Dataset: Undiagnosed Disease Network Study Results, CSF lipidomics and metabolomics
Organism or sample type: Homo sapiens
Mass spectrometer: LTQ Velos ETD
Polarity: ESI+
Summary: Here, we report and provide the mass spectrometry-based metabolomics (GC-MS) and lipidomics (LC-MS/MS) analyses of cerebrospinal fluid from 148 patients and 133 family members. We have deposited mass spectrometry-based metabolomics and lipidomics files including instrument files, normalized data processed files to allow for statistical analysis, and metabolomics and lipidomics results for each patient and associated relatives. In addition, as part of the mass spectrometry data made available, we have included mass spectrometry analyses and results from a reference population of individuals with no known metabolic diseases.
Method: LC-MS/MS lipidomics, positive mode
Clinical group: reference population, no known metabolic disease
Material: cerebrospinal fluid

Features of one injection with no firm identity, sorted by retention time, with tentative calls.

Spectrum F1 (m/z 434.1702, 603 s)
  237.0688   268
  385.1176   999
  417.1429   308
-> Tentative formulas, best first: C23H27F2NO3P+ 0.25; C24H27ClF2NO2+ 0.22. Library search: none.

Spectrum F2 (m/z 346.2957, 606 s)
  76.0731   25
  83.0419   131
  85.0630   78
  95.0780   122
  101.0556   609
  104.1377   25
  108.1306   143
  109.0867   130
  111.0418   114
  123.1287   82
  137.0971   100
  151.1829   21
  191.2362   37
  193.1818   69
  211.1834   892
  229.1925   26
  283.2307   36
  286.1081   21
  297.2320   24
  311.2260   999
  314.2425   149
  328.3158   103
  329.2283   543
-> Ion formula probably C19H40NO4+. A better scan would help confirm this. Some main peaks are unassigned, so the spectrum may be mixed.

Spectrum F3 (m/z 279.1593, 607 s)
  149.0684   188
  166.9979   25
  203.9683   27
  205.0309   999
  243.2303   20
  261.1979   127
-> Composition C16H23O4+; not identified further. A better scan would help confirm this. Some main peaks are unassigned, so the spectrum may be mixed.

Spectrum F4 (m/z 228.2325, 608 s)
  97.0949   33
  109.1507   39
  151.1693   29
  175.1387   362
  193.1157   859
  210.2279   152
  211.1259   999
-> Ion formula probably C14H30NO+. A better scan would help confirm this. Some main peaks are unassigned, so the spectrum may be mixed.

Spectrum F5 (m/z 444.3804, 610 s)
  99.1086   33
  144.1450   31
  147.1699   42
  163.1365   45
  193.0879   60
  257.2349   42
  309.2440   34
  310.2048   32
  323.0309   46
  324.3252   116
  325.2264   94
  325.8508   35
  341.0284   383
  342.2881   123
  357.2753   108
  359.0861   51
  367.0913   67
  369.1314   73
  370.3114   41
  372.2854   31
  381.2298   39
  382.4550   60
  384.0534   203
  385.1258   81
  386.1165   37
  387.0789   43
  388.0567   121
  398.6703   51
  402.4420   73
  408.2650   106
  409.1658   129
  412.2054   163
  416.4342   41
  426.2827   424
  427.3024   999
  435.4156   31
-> Likely siloxane background ion. A better scan would help confirm this. (p = 0.93)

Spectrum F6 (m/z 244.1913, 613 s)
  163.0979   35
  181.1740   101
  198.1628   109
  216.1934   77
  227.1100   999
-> Ion formula probably C13H26NO3+. A better scan would help confirm this. Some main peaks are unassigned, so the spectrum may be mixed.

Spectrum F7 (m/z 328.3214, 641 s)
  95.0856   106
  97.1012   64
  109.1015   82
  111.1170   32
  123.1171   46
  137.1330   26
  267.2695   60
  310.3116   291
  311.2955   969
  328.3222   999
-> [M+H]+ of C20H41NO2; probably NAE 18:0, CCCCCCCCCCCCCCCCCC(=O)NCCO or a near isomer. Likely class: Organonitrogen compounds. (p = 0.70).
Peaks:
- m/z 95.0856 C7H11+
- m/z 97.1012 C7H13+
- m/z 109.1015 C8H13+
- m/z 123.1171 C9H15+
- m/z 267.2695 C18H35O+ (loss of C2H7NO)
- m/z 310.3116 C20H40NO+ (loss of H2O)
- m/z 311.2955 C20H39O2+ (loss of NH3)
- m/z 328.3222 C20H42NO2+ (precursor)
Structure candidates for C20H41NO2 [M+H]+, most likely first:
- NAE 18:0, CCCCCCCCCCCCCCCCCC(=O)NCCO, p=0.70
- none of these, p=0.30

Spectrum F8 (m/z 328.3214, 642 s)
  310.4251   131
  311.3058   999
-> Composition C20H42NO2+; not identified further. A better scan would help confirm this. Some main peaks are unassigned, so the spectrum may be mixed.
